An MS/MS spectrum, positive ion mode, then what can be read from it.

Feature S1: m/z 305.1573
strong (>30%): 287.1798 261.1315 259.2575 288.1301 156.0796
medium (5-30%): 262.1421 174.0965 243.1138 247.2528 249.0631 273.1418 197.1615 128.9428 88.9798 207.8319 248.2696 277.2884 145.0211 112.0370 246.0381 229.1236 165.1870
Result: Best ion formula, uncertain: C12H26NaO7+. Another ion of the same compound would help confirm this. RT = 3.4 min

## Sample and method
Species: Homo sapiens
Instrument: LTQ Orbitrap Velos
Run details: material: Calu-3 2B4 cells; time: 3 hours; method: lipidomics, positive mode; treatment: MERS-CoV delta35 mutant infection
Study: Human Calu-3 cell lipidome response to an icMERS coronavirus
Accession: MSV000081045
